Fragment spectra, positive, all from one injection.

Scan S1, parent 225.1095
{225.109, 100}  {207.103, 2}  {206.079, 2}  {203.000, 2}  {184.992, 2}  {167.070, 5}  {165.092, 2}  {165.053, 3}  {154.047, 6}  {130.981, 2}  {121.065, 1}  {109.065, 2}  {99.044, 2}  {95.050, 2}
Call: By mass alone: 99.044 C5H7O2+. No confident formula. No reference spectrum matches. Retention time: 46 s.

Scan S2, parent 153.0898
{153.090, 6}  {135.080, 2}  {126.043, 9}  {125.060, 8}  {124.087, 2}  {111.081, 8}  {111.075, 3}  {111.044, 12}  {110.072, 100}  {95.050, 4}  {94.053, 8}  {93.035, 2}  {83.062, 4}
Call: Likely formula C9H12O2 ([M+H]+, ion C9H13O2+). Retention time: 15 s.

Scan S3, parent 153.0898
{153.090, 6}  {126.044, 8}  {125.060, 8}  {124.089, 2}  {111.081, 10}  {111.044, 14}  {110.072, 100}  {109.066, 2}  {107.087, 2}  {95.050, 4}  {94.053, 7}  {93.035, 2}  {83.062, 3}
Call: Likely formula C9H12O2 ([M+H]+, ion C9H13O2+). Retention time: 20 s.

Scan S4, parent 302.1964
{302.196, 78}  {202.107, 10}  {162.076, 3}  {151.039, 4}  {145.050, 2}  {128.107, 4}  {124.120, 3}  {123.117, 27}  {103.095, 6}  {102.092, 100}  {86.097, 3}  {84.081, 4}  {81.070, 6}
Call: Tentatively CC1(C)CC(OC(=O)CCC(=O)O)CC(C)(C)N1CCO (C15H27NO5, [M+H]+). Retention time: 39 s.
Structure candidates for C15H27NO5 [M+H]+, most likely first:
- 65% CC1(C)CC(OC(=O)CCC(=O)O)CC(C)(C)N1CCO
- 5% CC1(C)CC(O)CC(C)(C)N1CCOC(=O)CCC(=O)O
- 4% CCON1C(C)(C)CC(OC(=O)CCC(=O)O)CC1(C)C
- 3% CC(O)N1C(C)(C)CC(OC(=O)CCC(=O)O)CC1(C)C
- 23% none of these
Annotated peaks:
- 302.196: precursor
- 202.107: C9H16NO4+
- 151.039: C8H7O3+
- 123.117: C9H15+
- 102.092: C5H12NO+
- 81.070: C6H9+

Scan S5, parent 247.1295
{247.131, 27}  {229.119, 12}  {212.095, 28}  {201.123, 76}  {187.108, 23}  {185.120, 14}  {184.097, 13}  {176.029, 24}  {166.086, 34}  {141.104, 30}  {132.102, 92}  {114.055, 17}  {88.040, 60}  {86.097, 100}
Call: Likely formula C10H18N2O5 ([M+H]+, ion C10H19N2O5+). Likely class: Carboxylic acids and derivatives. Retention time: 44 s.
Structure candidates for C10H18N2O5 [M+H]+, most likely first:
- 30% aspartylleucine, CC(C)CC(NC(=O)C(N)CC(=O)O)C(=O)O
- 23% Asp-Ile, CCC(C)C(NC(=O)C(N)CC(=O)O)C(=O)O
- 47% none of these
Annotated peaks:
- 247.131: precursor
- 229.119: C10H17N2O4+
- 201.123: C9H17N2O3+
- 187.108: C8H15N2O3+
- 184.097: C9H14NO3+
- 166.086: C9H12NO2+
- 132.102: C6H14NO2+
- 114.055: C5H8NO2+
- 88.040: C3H6NO2+
- 86.097: C5H12N+

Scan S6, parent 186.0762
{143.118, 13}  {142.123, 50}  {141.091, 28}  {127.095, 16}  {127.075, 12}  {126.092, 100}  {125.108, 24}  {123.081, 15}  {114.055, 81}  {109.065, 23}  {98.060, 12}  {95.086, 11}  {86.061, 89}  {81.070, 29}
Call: Tentative composition C8H12NO4+. Retention time: 43 s.
Annotated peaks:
- 127.075: C7H11O2+
- 114.055: C5H8NO2+
- 109.065: C7H9O+
- 98.060: C5H8NO+
- 95.086: C7H11+
- 86.061: C4H8NO+
- 81.070: C6H9+

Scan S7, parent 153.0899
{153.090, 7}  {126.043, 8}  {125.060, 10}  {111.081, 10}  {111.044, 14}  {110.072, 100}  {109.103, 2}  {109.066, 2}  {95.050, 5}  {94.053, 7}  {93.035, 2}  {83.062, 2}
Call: Likely formula C9H12O2 ([M+H]+, ion C9H13O2+). Retention time: 25 s.

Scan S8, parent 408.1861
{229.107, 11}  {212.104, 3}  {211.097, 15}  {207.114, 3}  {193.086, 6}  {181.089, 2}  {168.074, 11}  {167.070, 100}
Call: Tentatively COc1cc(CC(O)CO)cc(OC)c1OC1OC(CO)C(O)C(O)C1O or a related isomer (C17H26O10, [M+NH4]+). Retention time: 43 s.
Structure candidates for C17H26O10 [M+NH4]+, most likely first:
- 53% COc1cc(CC(O)CO)cc(OC)c1OC1OC(CO)C(O)C(O)C1O
- 10% Todatriol glucoside, COc1cc(CC(O)COC2OC(CO)C(O)C(O)C2O)cc(O)c1OC
- 6% COc1cc(CC(O)COC2OC(CO)C(O)C(O)C2O)cc(OC)c1O
- 31% none of these
Annotated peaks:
- 229.107: C11H17O5+
- 211.097: C11H15O4+
- 193.086: C11H13O3+
- 167.070: C9H11O3+

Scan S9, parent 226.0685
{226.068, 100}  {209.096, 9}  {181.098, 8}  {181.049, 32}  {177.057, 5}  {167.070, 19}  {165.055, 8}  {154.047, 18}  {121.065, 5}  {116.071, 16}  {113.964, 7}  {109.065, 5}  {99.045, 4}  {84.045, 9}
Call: Composition C8H13NNaO5+; not identified further. This ion alone may not settle the call. Retention time: 40 s.

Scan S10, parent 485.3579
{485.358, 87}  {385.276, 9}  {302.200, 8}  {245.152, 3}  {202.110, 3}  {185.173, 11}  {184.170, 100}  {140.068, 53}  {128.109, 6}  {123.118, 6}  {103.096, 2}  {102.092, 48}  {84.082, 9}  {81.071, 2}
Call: Likely formula C26H48N2O6 ([M+H]+, ion C26H49N2O6+). A better scan would help confirm this. Retention time: 44 s.
Structure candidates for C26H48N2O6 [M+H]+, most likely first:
- 38% CC1(C)CC(OC(=O)CCC(=O)OC2CC(C)(C)N(CCO)C(C)(C)C2)CC(C)(C)N1CCO
- 9% CCON1C(C)(C)CC(OC(=O)CCC(=O)OC2CC(C)(C)N(OCC)C(C)(C)C2)CC1(C)C
- 4% CC1(C)CC(C(CC(=O)O)(C(=O)O)C2CC(C)(C)N(CCO)C(C)(C)C2)CC(C)(C)N1CCO
- 3% CC(C)C1CC(OC(=O)CCC(=O)OC2CC(C(C)C)N(O)C(C(C)C)C2)CC(C(C)C)N1O
- 3% CC(O)N1C(C)(C)CC(OC(=O)CCC(=O)OC2CC(C)(C)N(C(C)O)C(C)(C)C2)CC1(C)C
- 43% none of these
Annotated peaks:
- 485.358: precursor
- 184.170: C11H22NO+
- 102.092: C5H12NO+

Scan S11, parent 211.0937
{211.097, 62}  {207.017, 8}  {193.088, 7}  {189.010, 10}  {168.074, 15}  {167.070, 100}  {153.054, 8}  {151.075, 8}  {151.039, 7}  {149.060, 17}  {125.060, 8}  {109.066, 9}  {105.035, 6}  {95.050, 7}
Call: No confident formula. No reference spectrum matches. Retention time: 46 s.

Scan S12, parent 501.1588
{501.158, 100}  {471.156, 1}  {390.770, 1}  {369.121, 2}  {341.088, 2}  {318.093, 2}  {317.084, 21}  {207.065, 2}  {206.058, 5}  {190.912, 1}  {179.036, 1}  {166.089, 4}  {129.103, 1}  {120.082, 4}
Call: No confident formula. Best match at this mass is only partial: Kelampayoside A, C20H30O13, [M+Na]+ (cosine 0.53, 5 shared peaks). Retention time: 36 s.

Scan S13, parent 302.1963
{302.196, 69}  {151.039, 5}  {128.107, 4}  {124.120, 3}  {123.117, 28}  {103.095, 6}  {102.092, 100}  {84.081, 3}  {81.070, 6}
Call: Tentatively CC1(C)CC(OC(=O)CCC(=O)O)CC(C)(C)N1CCO (C15H27NO5, [M+H]+). Retention time: 45 s.
Structure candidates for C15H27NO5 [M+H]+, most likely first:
- 66% CC1(C)CC(OC(=O)CCC(=O)O)CC(C)(C)N1CCO
- 5% CC1(C)CC(O)CC(C)(C)N1CCOC(=O)CCC(=O)O
- 4% CCON1C(C)(C)CC(OC(=O)CCC(=O)O)CC1(C)C
- 3% CC(O)N1C(C)(C)CC(OC(=O)CCC(=O)O)CC1(C)C
- 22% none of these
Annotated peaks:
- 302.196: precursor
- 151.039: C8H7O3+
- 123.117: C9H15+
- 102.092: C5H12NO+
- 81.070: C6H9+

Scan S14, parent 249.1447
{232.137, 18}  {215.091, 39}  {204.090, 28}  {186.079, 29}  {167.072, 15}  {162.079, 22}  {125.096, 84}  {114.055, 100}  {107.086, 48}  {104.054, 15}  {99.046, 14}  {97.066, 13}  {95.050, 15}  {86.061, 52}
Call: By mass alone: 114.055 C5H8NO2+, 107.086 C8H11+, 86.061 C4H8NO+. Formula candidates: C10H21N2O5+ (38% of fragment height). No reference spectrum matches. Retention time: 40 s.

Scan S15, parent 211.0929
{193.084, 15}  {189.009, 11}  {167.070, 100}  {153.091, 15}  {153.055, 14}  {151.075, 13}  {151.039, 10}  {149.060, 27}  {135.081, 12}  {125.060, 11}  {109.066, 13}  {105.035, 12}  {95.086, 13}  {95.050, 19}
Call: By mass alone: 95.086 C7H11+. No confident formula. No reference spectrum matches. Retention time: 40 s.

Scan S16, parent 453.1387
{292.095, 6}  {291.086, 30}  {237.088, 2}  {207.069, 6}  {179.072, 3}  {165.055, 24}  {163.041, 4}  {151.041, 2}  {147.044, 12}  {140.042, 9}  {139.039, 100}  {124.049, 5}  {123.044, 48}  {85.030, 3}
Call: Tentatively Catechin 7-O-glucopyranoside, OCC1OC(Oc2cc(O)c3c(c2)OC(c2ccc(O)c(O)c2)C(O)C3)C(O)C(O)C1O or a related isomer (C21H24O11, [M+H]+). Likely class: Flavonoids. Retention time: 44 s.
Structure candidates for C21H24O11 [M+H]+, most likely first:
- 50% Catechin 7-O-glucopyranoside, OCC1OC(Oc2cc(O)c3c(c2)OC(c2ccc(O)c(O)c2)C(O)C3)C(O)C(O)C1O
- 17% Catechin-5-O-glucoside, OCC1OC(Oc2cc(O)cc3c2CC(O)C(c2ccc(O)c(O)c2)O3)C(O)C(O)C1O
- 7% Catechin 4'-O-glucopyranoside, OCC1OC(Oc2ccc(C3Oc4cc(O)cc(O)c4CC3O)cc2O)C(O)C(O)C1O
- 5% Catechin 3'-glucoside, OCC1OC(Oc2cc(C3Oc4cc(O)cc(O)c4CC3O)ccc2O)C(O)C(O)C1O
- 21% none of these
Annotated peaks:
- 291.086: C15H15O6+
- 165.055: C9H9O3+
- 147.044: C9H7O2+
- 139.039: C7H7O3+
- 123.044: C7H7O2+

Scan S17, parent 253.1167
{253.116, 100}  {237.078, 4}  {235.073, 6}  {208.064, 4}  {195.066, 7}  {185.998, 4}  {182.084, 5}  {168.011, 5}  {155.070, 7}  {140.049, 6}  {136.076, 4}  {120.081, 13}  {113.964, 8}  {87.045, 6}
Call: By mass alone: 155.070 C8H11O3+, 136.076 C8H10NO+, 120.081 C8H10N+, 87.045 C4H7O2+. Commonly read as 136.076 (tyrosine immonium), 120.081 (phenylalanine immonium), though other structures fit. No confident formula. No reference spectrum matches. Retention time: 34 s.

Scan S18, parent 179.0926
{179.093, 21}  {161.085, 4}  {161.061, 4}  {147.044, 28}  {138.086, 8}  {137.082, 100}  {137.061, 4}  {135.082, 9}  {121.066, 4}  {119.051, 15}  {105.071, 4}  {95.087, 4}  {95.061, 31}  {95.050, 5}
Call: Tentative composition C8H11N4O+. A better scan would help confirm this. Retention time: 25 s.
Annotated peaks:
- 179.093: precursor
- 137.082: C6H9N4+
- 95.061: C5H7N2+

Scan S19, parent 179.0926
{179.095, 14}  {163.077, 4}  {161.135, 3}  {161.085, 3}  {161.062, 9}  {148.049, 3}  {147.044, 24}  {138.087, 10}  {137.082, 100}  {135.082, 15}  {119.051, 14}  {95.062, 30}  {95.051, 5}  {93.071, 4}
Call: Tentative composition C8H11N4O+. A better scan would help confirm this. Retention time: 19 s.
Annotated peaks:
- 179.095: precursor
- 137.082: C6H9N4+

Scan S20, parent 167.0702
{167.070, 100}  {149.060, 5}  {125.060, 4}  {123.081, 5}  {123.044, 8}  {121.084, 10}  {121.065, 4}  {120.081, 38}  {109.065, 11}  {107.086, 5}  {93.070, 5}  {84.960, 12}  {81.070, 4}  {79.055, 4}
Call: Mass differences fit H2O to 149.060, C2H2O to 125.060, CH2O2 to 121.065, C2H2O3 to 93.070. By mass alone: 125.060 C7H9O2+, 123.044 C7H7O2+, 121.065 C8H9O+, 109.065 C7H9O+, 107.086 C8H11+, 93.070 C7H9+, 81.070 C6H9+, 79.055 C6H7+. No confident formula. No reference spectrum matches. Retention time: 46 s.

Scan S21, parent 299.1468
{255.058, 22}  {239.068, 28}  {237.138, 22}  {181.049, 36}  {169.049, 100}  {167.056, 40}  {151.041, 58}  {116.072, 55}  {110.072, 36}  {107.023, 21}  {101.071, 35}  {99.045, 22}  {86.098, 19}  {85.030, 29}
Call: By mass alone: 110.072 C5H8N3+, 101.071 C4H9N2O+. Commonly read as 110.072 (histidine immonium), though other structures fit. No confident formula. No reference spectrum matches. Retention time: 38 s.

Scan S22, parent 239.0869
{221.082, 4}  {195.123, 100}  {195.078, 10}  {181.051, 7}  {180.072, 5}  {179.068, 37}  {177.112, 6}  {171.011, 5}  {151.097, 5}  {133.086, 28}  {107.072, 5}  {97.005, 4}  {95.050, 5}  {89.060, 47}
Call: No confident formula. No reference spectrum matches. Retention time: 39 s.

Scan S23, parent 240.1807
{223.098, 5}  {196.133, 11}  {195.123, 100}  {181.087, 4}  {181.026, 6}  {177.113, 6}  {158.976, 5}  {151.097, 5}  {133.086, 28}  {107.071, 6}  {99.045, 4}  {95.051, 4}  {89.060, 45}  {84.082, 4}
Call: Tentatively 3,6,9,12-Tetraoxatetradecan-1-ol, CCOCCOCCOCCOCCO (C10H22O5, [M+NH4]+). Likely class: Organooxygen compounds. Retention time: 35 s.
Structure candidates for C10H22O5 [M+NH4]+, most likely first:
- 69% 3,6,9,12-Tetraoxatetradecan-1-ol, CCOCCOCCOCCOCCO
- 31% none of these
Annotated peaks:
- 195.123: C8H19O5+
- 177.113: C8H17O4+
- 151.097: C6H15O4+
- 107.071: C4H11O3+
- 89.060: C4H9O2+

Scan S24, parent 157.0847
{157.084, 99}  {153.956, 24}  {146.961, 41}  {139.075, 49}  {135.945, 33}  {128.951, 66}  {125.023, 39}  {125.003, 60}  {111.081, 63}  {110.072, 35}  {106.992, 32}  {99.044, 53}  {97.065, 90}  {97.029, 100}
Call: Mass differences fit H2O to 139.075. By mass alone: 111.081 C7H11O+, 110.072 C5H8N3+, 99.044 C5H7O2+, 97.065 C6H9O+, 97.029 C5H5O2+. Commonly read as 110.072 (histidine immonium), though other structures fit. No confident formula. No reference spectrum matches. Retention time: 38 s.

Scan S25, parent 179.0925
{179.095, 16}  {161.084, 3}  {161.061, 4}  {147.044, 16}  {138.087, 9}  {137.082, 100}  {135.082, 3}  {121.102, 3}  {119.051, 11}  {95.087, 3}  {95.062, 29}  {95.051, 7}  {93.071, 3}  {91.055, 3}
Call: Tentative composition C8H11N4O+. A better scan would help confirm this. Retention time: 13 s.
Annotated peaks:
- 179.095: precursor
- 137.082: C6H9N4+

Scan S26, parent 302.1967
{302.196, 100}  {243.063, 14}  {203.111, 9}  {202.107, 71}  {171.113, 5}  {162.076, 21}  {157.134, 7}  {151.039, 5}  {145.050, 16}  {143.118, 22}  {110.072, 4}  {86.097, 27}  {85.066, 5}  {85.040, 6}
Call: Tentatively CC1(C)CC(OC(=O)CCC(=O)O)CC(C)(C)N1CCO (C15H27NO5, [M+H]+). A better scan would help confirm this. Retention time: 34 s.
Structure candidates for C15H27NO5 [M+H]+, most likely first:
- 62% CC1(C)CC(OC(=O)CCC(=O)O)CC(C)(C)N1CCO
- 38% none of these
Annotated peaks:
- 302.196: precursor
- 202.107: C9H16NO4+
- 162.076: C6H12NO4+
- 151.039: C8H7O3+
- 145.050: C6H9O4+
- 86.097: C5H12N+

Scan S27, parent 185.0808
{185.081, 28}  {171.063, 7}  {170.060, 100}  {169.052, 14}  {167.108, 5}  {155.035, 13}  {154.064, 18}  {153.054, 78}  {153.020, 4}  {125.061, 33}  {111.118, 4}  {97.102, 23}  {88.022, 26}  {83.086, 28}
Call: Likely formula C9H12O4 ([M+H]+, ion C9H13O4+). Retention time: 14 s.

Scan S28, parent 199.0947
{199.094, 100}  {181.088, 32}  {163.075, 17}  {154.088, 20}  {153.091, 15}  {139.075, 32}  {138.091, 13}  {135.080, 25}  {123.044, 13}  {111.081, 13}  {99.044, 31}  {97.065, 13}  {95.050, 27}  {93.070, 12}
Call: By mass alone: 123.044 C7H7O2+. No confident formula. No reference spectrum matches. Retention time: 44 s.

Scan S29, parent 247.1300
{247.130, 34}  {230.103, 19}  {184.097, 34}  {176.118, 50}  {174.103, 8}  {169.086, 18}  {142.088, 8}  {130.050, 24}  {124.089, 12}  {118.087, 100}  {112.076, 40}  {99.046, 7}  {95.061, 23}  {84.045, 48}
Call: Mass differences fit NH3 to 230.103, C5H7NO3 to 118.087. By mass alone: 174.103 C10H12N3+, 130.050 C5H8NO3+, 118.087 C5H12NO2+, 112.076 C6H10NO+, 95.061 C5H7N2+, 84.045 C4H6NO+. Commonly read as 84.045 (glutamate or glutamine fragment), though other structures fit. No confident formula. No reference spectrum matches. Retention time: 31 s.

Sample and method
Species: Homo sapiens
Instrument: Q Exactive
Preparation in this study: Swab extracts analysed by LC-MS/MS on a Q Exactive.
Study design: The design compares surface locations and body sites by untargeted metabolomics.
Material: skin swab
Area: right
Study: MS Human habitat Group 3
Keywords: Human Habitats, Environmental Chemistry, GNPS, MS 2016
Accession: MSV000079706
